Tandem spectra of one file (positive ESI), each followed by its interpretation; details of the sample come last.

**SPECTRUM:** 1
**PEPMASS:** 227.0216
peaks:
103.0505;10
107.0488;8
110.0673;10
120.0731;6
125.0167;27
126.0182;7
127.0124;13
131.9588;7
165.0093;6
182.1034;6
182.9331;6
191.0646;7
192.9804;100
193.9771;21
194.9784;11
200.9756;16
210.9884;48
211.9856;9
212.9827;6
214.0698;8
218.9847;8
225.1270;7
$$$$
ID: Likely inorganic or metal-containing ion. A better scan would help confirm this. Confidence 0.78. Retention time: 145 s.

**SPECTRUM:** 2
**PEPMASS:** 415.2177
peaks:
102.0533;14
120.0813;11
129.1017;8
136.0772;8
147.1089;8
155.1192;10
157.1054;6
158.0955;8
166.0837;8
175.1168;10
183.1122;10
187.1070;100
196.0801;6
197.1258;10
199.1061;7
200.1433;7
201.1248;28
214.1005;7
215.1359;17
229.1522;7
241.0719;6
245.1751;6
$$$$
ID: Fragments with one fitting formula: 158.0955 C11H12N+, 102.0533 C4H8NO2+. Retention time: 146 s.

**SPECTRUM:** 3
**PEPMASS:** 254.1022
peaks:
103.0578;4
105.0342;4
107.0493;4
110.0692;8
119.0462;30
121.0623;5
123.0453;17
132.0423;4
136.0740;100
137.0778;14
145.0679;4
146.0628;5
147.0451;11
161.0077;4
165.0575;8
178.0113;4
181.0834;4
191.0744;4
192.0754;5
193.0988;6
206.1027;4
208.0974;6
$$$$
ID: Ion C12H16NO5+, likely [M+H]+ of C12H15NO5; structure open. A better scan would help confirm this. Confidence 0.87. Retention time: 116 s.
Peak assignments: 208.0974: C11H14NO3+ (loss of CH2O2); 136.0740: C8H10NO+ (loss of C4H6O4)
Candidates for C12H15NO5 [M+H]+, with the chance of each: 0.09 COCC(=O)NC(Cc1ccc(O)cc1)C(=O)O; 0.09 N-Lactoyl-tyrosine (N-Lac-Tyr), CC(O)C(=O)NC(Cc1ccc(O)cc1)C(=O)O; 0.82 something else

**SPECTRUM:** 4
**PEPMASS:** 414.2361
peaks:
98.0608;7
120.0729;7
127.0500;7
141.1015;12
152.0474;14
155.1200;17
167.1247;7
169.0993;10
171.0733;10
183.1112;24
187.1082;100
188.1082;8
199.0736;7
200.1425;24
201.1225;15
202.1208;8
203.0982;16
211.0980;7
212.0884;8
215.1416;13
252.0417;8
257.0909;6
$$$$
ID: Fragments with one fitting formula: 98.0608 C5H8NO+. Retention time: 72 s.

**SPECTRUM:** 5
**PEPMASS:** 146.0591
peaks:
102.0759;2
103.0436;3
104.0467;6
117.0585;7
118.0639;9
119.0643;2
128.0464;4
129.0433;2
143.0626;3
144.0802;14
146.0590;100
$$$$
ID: The ion is C9H8NO+. Retention time: 67 s.

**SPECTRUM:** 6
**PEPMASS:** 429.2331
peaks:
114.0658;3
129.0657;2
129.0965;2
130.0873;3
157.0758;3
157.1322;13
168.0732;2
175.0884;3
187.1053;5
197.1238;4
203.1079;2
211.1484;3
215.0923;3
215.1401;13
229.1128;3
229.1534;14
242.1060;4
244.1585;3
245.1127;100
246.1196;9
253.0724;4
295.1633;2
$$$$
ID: Ion C19H33N4O7+, likely [M+H]+ of C19H32N4O7; structure open. A better scan would help confirm this. Confidence 0.88. Retention time: 96 s.
Peak assignments: 245.1127: C10H17N2O5+ (loss of C9H16N2O2); 229.1534: C11H21N2O3+; 197.1238: C5H17N4O4+; 187.1053: C8H15N2O3+; 157.1322: C8H17N2O+
Candidates for C19H32N4O7 [M+H]+, with the chance of each: 0.11 CC(C)C(N)C(=O)NC(CC(=O)O)C(=O)N1CCCC1C(=O)NC(C(=O)O)C(C)C (in silico); 0.89 something else

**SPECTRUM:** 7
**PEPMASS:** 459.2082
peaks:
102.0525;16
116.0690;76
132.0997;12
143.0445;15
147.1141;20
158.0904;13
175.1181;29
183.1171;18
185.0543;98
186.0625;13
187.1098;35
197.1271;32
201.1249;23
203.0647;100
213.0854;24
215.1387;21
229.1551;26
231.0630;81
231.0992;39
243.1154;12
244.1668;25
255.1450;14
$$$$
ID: Fragments with one fitting formula: 116.0690 C5H10NO2+. Retention time: 152 s.

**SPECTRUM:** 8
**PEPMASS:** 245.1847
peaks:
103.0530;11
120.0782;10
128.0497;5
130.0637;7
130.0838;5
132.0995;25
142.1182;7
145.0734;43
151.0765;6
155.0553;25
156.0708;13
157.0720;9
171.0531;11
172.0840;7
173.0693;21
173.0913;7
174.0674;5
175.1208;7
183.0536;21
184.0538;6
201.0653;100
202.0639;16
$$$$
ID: Unassigned. Retention time: 137 s.

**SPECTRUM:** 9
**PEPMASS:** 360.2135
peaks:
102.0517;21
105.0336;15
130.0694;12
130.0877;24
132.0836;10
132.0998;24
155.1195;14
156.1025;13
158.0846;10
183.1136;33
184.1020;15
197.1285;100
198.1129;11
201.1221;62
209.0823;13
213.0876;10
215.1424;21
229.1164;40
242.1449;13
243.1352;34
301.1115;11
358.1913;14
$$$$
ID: Ion C16H30N3O6+, likely [M+H]+ of C16H29N3O6; structure open. A better scan would help confirm this. Confidence 0.71. Retention time: 142 s.
Peak assignments: 229.1164: C10H17N2O4+ (loss of C6H13NO2); 215.1424: C15H19O+ (loss of CH11N3O5); 201.1221: C9H17N2O3+ (loss of C7H13NO3); 198.1129: C10H16NO3+ (loss of C6H14N2O3); 197.1285: C10H17N2O2+ (loss of C6H13NO4); 156.1025: C8H14NO2+; 132.0998: C6H14NO2+; 105.0336: C7H5O+
Candidates for C16H29N3O6 [M+H]+, with the chance of each: 0.06 Val-Glu-Ile, CCC(C)C(NC(=O)C(CCC(=O)O)NC(=O)C(N)C(C)C)C(=O)O; 0.06 Leu-Glu-Val, CC(C)CC(N)C(=O)NC(CCC(=O)O)C(=O)NC(C(=O)O)C(C)C; 0.06 Val-Glu-Leu, CC(C)CC(NC(=O)C(CCC(=O)O)NC(=O)C(N)C(C)C)C(=O)O; 0.82 something else

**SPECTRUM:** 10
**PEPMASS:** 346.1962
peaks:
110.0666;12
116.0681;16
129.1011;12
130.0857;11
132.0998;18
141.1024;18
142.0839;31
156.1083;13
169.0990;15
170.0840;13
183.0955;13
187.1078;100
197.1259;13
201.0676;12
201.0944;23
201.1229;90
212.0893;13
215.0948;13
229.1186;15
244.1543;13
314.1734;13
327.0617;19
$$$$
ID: Ion formula probably C15H28N3O6+. Confidence 0.52. Retention time: 148 s.
Peak assignments: 244.1543: C12H22NO4+ (loss of C3H6N2O2); 229.1186: C10H17N2O4+ (loss of C5H11NO2); 212.0893: C10H14NO4+ (loss of C5H14N2O2); 201.1229: C9H17N2O3+ (loss of C6H11NO3); 197.1259: C10H17N2O2+ (loss of C5H11NO4); 187.1078: C8H15N2O3+ (loss of C7H13NO3); 183.0955: C5H15N2O5+ (loss of C10H13NO); 169.0990: C13H13+ (loss of C2H15N3O6); 142.0839: C7H12NO2+; 141.1024: C7H13N2O+; 132.0998: C6H14NO2+; 130.0857: C6H12NO2+; 129.1011: C6H13N2O+
Candidates for C15H27N3O6 [M+H]+, with the chance of each: 0.10 Val-Asp-Ile, CCC(C)C(NC(=O)C(CC(=O)O)NC(=O)C(N)C(C)C)C(=O)O; 0.90 something else

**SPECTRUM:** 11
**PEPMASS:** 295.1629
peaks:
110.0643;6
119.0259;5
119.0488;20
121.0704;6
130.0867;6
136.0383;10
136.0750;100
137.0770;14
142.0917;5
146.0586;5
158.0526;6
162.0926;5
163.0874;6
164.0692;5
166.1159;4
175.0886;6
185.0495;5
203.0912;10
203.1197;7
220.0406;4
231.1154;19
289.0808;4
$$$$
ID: Ion C15H23N2O4+, likely [M+H]+ of C15H22N2O4; structure open. Class: Carboxylic acids and derivatives. Confidence 0.89. Retention time: 122 s.
Peak assignments: 164.0692: C9H10NO2+ (loss of C6H13NO2); 146.0586: C9H8NO+ (loss of C6H15NO3); 136.0750: C8H10NO+ (loss of C7H13NO3); 136.0383: C7H6NO2+ (loss of C8H17NO2); 130.0867: C6H12NO2+ (loss of C9H11NO2); 119.0488: C8H7O+ (loss of C7H16N2O3)

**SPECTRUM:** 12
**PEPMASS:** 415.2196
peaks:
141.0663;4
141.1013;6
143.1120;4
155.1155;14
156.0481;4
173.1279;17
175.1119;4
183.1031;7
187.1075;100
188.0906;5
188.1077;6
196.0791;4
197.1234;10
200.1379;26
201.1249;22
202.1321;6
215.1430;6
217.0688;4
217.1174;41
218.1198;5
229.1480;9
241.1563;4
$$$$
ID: Ion C18H31N4O7+, likely [M+H]+ of C18H30N4O7; structure open. A better scan would help confirm this. Confidence 0.70. Retention time: 111 s.
Peak assignments: 217.1174: C9H17N2O4+ (loss of C9H14N2O3); 215.1430: C15H19O+; 202.1321: C12H16N3+; 200.1379: C9H18N3O2+; 197.1234: C5H17N4O4+; 188.0906: C8H14NO4+; 187.1075: C8H15N2O3+; 175.1119: C12H15O+; 173.1279: C8H17N2O2+; 155.1155: C8H15N2O+; 141.1013: C7H13N2O+; 141.0663: C6H9N2O2+

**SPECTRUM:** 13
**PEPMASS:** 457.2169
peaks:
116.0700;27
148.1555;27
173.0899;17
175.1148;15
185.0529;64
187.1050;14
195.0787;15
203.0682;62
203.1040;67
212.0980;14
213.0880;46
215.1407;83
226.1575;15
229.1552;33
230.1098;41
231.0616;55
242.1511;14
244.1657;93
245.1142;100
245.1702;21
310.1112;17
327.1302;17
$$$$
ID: Fragments with one fitting formula: 148.1555 C5H18N5+, 116.0700 C5H10NO2+. Retention time: 138 s.

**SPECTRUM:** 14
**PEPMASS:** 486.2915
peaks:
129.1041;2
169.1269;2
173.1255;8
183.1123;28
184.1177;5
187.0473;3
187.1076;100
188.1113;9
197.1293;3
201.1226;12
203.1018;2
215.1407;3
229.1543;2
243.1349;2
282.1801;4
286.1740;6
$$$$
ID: Ion formula probably C22H40N5O7+. A better scan would help confirm this. Confidence 0.55. Retention time: 155 s.
Peak assignments: 286.1740: C13H24N3O4+; 282.1801: C14H24N3O3+; 201.1226: C9H17N2O3+; 187.1076: C8H15N2O3+; 183.1123: C9H15N2O2+

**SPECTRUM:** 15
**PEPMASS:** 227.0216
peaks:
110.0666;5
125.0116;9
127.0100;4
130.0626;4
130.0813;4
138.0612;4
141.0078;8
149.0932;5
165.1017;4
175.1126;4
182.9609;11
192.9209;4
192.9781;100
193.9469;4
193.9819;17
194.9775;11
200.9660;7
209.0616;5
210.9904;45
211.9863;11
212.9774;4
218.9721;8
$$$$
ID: Likely inorganic or metal-containing ion. Confidence 0.80. Retention time: 150 s.

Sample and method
Source given for the study: animalia
Instrument: maXis
Preparation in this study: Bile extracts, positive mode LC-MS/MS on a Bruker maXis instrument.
Material: bile
Method: positive mode LC-MS/MS, maXis
Dataset: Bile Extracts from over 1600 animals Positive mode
